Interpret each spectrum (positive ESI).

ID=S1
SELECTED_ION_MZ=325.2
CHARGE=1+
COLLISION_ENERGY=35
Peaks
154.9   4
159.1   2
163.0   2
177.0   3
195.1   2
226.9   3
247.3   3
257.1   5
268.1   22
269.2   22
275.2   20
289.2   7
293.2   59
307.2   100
Ion formula probably C19H33O4+. The call may need more than this one scan. Observed at 80.6 min.

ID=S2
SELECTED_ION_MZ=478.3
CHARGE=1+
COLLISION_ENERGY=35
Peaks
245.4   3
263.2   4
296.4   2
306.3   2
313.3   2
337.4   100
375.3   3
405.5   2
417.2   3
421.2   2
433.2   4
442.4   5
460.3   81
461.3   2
Ion formula probably C23H45NO7P+. The call may need more than this one scan. Observed at 80.6 min.

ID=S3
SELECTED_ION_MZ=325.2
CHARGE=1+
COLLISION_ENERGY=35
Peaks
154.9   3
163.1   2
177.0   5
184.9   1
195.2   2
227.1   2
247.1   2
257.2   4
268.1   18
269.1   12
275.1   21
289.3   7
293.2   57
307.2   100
Ion formula probably C19H33O4+. The call may need more than this one scan. Observed at 80.6 min.

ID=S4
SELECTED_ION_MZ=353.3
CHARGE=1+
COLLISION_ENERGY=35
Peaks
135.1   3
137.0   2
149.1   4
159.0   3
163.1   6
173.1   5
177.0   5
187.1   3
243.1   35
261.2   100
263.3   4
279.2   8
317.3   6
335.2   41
Ion formula probably C21H37O4+. The call may need more than this one scan. Observed at 80.6 min.

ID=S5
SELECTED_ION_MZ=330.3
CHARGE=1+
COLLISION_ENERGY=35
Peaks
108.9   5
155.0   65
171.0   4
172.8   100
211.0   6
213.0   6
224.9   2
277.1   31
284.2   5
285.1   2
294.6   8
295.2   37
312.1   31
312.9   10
Ion formula probably C18H36NO4+. The call may need more than this one scan. Observed at 80.6 min.

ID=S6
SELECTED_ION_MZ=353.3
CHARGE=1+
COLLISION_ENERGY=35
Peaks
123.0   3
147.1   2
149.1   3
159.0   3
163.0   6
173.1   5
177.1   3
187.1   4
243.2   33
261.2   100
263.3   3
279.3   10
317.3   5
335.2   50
Ion formula probably C21H37O4+. The call may need more than this one scan. Observed at 80.7 min.

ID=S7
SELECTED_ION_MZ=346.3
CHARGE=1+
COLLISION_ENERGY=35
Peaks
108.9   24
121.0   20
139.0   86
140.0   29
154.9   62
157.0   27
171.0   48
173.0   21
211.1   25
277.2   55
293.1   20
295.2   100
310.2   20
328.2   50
Ion formula probably C18H36NO5+. The call may need more than this one scan. Observed at 80.7 min.

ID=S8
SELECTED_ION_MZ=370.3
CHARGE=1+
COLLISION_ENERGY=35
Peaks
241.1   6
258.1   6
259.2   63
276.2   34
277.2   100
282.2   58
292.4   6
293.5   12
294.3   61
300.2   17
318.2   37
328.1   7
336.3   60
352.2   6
Ion formula probably C20H36NO5+. The call may need more than this one scan. Observed at 80.8 min.

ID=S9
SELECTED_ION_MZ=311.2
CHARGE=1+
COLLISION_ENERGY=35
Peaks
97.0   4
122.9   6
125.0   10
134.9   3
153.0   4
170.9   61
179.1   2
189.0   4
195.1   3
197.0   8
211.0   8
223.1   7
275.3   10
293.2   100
Ion formula probably C18H31O4+. The call may need more than this one scan. Observed at 80.8 min.

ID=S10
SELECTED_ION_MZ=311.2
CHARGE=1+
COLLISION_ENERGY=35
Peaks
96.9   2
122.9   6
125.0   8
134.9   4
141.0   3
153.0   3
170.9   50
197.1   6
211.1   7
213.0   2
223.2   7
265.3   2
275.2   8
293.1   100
Ion formula probably C18H31O4+. The call may need more than this one scan. Observed at 81.0 min.

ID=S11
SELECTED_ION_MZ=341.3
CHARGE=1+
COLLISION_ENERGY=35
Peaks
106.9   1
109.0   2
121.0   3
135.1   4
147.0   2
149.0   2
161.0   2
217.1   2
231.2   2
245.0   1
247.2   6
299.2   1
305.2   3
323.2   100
Ion formula probably C23H33O2+. The call may need more than this one scan. Observed at 81.4 min.

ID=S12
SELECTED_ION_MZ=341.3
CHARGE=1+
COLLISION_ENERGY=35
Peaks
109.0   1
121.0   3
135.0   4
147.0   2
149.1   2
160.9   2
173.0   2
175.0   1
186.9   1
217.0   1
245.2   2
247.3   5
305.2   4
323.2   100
Ion formula probably C23H33O2+. The call may need more than this one scan. Observed at 81.5 min.

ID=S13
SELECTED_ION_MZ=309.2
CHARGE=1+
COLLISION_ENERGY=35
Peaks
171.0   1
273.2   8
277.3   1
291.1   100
Ion formula probably C18H29O4+. The call may need more than this one scan. Observed at 81.5 min.

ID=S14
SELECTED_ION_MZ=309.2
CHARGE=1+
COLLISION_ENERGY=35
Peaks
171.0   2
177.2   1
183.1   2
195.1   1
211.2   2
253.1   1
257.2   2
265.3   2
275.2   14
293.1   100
Ion formula probably C18H29O4+. The call may need more than this one scan. Observed at 81.5 min.

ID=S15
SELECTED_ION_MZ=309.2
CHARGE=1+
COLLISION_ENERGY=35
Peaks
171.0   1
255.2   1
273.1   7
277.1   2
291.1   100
Ion formula probably C18H29O4+. The call may need more than this one scan. Observed at 81.6 min.

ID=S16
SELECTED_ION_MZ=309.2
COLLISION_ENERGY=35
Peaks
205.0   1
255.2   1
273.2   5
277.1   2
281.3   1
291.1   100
Ion formula probably C18H29O4+. The call may need more than this one scan. Observed at 81.7 min.

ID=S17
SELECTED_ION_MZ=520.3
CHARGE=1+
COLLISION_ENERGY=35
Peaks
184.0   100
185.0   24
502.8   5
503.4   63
Ion formula probably C26H51NO7P+. The call may need more than this one scan. Observed at 81.7 min.

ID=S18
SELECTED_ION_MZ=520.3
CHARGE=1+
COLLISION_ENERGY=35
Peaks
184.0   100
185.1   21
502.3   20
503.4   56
Ion formula probably C26H51NO7P+. The call may need more than this one scan. Observed at 81.7 min.

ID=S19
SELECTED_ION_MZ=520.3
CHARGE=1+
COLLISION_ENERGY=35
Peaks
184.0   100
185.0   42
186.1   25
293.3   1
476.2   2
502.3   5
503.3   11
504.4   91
Ion formula probably C26H51NO7P+. The call may need more than this one scan. Observed at 81.8 min.

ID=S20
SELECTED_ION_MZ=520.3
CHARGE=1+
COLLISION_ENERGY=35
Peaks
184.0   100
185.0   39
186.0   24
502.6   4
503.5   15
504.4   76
Ion formula probably C26H51NO7P+. The call may need more than this one scan. Observed at 81.8 min.

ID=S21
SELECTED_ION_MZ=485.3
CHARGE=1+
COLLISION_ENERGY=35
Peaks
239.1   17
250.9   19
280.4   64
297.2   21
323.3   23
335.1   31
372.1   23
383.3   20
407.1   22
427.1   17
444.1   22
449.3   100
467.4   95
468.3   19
Ion formula probably C22H46O9P+. The call may need more than this one scan. Observed at 81.9 min.

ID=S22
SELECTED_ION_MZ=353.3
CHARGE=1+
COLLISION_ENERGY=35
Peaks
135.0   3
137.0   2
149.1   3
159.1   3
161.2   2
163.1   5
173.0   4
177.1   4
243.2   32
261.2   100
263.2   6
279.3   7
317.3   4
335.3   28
Tentatively the lipid MG 18:3 (C21H36O4, [M+H]+). The call may need more than this one scan. Observed at 81.9 min.

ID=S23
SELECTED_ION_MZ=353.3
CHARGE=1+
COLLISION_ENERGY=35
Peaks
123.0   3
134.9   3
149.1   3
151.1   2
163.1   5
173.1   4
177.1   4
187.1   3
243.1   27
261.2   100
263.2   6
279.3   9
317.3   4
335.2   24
Ion formula probably C21H37O4+. The call may need more than this one scan. Observed at 82.0 min.

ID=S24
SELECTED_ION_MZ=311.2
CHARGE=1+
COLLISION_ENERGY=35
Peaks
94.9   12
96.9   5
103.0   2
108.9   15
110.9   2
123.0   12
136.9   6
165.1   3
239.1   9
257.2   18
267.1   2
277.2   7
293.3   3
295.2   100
Ion formula probably C18H31O4+. The call may need more than this one scan. Observed at 82.5 min.

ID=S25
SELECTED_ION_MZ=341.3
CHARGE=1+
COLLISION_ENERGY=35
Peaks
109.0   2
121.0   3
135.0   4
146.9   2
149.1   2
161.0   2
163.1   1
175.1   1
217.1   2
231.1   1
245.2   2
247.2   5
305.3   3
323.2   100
Ion formula probably C23H33O2+. The call may need more than this one scan. Observed at 82.6 min.

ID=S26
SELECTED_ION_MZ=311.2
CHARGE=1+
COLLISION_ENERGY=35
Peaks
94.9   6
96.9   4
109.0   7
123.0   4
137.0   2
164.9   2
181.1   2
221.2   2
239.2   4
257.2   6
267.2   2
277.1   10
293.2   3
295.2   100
Ion formula probably C18H31O4+. The call may need more than this one scan. Observed at 82.6 min.

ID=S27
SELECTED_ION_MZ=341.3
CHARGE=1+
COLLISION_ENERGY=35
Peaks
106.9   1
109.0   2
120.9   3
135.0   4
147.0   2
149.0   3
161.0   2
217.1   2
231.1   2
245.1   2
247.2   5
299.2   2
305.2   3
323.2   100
Ion formula probably C23H33O2+. The call may need more than this one scan. Observed at 82.6 min.

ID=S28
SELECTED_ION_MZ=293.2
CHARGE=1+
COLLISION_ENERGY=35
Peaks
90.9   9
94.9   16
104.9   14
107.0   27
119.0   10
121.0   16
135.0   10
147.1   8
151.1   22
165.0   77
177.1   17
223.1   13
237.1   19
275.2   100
Ion formula probably C18H29O3+. The call may need more than this one scan. Observed at 82.8 min.

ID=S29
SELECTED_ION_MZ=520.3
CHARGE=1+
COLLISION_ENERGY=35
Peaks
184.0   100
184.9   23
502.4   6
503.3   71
Ion formula probably C26H51NO7P+. The call may need more than this one scan. Observed at 82.9 min.

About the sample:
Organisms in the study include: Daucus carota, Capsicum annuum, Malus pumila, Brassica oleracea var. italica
Mass spectrometer: LTQ-FT (Thermo Fisher Scientific)
Run details: organism: Solanum melongena; isolate: KDRI2022_SE62_KP006; tissue: fruit
Project: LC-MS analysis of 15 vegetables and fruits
